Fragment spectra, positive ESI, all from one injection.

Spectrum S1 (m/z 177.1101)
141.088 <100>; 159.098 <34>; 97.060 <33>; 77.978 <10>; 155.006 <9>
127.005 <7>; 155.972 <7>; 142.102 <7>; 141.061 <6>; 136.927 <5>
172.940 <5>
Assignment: Best ion formula, uncertain: C8H17O4+. A better scan would help confirm this. It comes off at 66 s.

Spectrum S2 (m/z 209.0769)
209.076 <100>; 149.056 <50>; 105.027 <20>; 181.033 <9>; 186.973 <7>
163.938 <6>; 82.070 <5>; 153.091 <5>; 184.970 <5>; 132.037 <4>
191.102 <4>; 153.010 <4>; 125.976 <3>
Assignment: Best ion formula, uncertain: C9H14NaO4+. A better scan would help confirm this. It comes off at 68 s.
Peaks:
  149.056 C7H10NaO2+ loss of C2H4O2
  209.076 precursor

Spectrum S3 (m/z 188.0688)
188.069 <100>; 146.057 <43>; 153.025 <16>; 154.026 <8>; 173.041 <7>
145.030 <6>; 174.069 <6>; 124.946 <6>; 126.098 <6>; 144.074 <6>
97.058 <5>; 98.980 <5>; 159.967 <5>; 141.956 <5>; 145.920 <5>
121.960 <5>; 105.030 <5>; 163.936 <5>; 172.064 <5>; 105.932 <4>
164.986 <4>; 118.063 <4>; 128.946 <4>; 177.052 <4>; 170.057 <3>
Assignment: The ion is C11H10NO2+. A better scan would help confirm this. It comes off at 79 s.

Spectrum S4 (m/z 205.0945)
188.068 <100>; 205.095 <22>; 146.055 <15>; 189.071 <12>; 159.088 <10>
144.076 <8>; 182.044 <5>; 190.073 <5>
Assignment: Losses from the precursor: NH3 to 188.068, CH2O2 to 159.088. Candidate ion formulas, none certain: C9H12F3N2+, score 0.29. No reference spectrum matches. It comes off at 79 s.

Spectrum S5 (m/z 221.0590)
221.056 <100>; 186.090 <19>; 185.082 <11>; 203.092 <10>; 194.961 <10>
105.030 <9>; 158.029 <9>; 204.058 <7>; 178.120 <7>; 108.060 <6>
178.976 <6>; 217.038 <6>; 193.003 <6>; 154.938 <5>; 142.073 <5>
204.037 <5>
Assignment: The ion is C10H10ClN4+. A better scan would help confirm this. It comes off at 84 s.

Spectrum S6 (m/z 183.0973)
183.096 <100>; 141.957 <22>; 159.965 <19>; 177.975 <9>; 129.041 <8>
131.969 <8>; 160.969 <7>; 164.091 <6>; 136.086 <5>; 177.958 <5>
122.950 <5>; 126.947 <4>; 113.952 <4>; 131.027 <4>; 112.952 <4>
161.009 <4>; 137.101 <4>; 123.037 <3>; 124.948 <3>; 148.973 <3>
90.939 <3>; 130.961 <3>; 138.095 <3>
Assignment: Likely inorganic or metal-containing ion. A better scan would help confirm this. It comes off at 85 s.

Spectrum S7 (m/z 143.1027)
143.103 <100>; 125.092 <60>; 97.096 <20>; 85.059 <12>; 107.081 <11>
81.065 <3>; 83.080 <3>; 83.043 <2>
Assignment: Best ion formula, uncertain: C6H16NaO2+. This ion alone may not settle the call. It comes off at 88 s.
Peaks:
  125.092 C6H14NaO+ loss of H2O
  143.103 precursor

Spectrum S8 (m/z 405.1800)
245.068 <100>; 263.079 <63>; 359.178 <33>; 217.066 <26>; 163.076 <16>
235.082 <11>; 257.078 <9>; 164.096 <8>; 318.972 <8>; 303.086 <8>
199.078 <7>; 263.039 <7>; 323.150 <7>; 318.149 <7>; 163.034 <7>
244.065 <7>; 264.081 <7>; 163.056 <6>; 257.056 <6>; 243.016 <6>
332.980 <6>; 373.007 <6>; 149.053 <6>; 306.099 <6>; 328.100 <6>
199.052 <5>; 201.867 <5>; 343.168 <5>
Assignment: Best ion formula, uncertain: C24H25N2O4+. It comes off at 90 s.
Peaks:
  149.053 C4H9N2O4+
  163.076 C10H11O2+
  217.066 C16H9O+
  245.068 C16H9N2O+
  257.078 C15H13O4+
  263.079 C16H11N2O2+
  318.149 C21H20NO2+ loss of C3H5NO2

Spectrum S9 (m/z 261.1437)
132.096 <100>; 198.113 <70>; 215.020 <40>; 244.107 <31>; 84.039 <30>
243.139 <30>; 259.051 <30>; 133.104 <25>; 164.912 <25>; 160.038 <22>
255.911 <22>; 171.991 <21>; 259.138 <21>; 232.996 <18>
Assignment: Best ion formula, uncertain: C11H21N2O5+. A better scan would help confirm this. It comes off at 102 s.

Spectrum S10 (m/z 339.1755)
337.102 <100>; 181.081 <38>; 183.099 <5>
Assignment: Best ion formula, uncertain: C16H28NaO6+. Much of the strong signal is not assigned to this ion. It comes off at 106 s.

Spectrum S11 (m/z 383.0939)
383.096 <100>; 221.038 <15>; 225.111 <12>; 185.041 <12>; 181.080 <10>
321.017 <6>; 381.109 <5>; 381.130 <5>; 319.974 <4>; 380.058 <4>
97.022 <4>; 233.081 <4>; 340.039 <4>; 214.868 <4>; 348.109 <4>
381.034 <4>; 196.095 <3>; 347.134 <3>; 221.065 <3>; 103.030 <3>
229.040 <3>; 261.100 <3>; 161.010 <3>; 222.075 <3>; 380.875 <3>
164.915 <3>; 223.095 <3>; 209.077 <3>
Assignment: Best ion formula, uncertain: C15H20NaO10+. A better scan would help confirm this. It comes off at 110 s.

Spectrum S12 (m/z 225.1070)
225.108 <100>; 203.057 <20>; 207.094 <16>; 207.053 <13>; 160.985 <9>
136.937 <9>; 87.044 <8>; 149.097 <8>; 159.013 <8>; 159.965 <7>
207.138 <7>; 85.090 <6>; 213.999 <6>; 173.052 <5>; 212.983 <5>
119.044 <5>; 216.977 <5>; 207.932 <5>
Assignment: Losses from the precursor: H2O to 207.094. By mass alone: 87.044 C4H7O2+. Formula: undetermined. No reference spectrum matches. It comes off at 114 s.

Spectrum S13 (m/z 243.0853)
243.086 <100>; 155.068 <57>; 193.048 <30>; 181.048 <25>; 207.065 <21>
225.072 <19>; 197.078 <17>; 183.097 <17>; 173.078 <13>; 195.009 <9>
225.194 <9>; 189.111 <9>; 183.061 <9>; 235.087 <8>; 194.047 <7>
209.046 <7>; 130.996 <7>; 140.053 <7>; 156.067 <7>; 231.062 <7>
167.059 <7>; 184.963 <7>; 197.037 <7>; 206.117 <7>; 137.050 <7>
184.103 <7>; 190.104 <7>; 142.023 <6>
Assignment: Likely formula C11H14O6 ([M+H]+, ion C11H15O6+). It comes off at 116 s.

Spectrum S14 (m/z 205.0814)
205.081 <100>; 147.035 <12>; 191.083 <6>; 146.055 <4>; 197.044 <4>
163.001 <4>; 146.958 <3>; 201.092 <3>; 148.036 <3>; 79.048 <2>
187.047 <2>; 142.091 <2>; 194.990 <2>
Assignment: Best ion formula, uncertain: C10H14NaO3+. A better scan would help confirm this. It comes off at 120 s.

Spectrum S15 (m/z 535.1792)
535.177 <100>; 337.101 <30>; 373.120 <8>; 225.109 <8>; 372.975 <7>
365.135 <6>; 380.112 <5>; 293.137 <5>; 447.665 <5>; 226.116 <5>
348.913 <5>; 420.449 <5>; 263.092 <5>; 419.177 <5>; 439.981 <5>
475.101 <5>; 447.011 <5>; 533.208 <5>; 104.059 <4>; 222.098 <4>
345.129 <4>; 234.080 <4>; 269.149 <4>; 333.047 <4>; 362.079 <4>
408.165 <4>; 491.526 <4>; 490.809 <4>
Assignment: Best ion formula, uncertain: C25H26F3N4O6+. A better scan would help confirm this. It comes off at 122 s.
Peaks:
  408.165 C24H21F3N3+
  535.177 precursor

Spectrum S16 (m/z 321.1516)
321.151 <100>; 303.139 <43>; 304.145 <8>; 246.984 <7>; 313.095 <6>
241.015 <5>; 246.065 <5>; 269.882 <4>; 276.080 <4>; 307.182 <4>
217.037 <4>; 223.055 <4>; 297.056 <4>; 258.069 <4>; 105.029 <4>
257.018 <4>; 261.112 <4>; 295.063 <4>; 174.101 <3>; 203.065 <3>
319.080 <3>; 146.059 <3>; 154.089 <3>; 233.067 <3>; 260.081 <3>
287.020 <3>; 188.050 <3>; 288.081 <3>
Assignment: Losses from the precursor: H2O to 303.139. Formula: undetermined. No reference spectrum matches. It comes off at 124 s.

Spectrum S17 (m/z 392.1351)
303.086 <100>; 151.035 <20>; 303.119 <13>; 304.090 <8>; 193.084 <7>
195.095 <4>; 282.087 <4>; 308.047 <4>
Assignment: Best ion formula, uncertain: C19H22NO8+. A better scan would help confirm this. It comes off at 125 s.
Peaks:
  193.084 C11H13O3+
  303.086 C16H15O6+ loss of C3H7NO2
  303.119 C17H19O5+ loss of C2H3NO3

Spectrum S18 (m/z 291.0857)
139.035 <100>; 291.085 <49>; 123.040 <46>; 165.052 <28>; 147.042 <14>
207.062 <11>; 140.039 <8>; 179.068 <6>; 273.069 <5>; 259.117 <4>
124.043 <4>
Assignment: The ion is C15H15O6+. A better scan would help confirm this. Much of the strong signal is not assigned to this ion. It comes off at 126 s.

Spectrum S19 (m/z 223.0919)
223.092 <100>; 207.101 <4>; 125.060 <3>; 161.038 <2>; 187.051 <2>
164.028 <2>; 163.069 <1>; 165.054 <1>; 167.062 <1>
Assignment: Best ion formula, uncertain: C10H16NaO4+. A better scan would help confirm this. It comes off at 128 s.

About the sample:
Source: Homo sapiens
Instrument: maXis
This injection: material: skin; clinical group: healthy
Study: DrugMetabolism
Tags: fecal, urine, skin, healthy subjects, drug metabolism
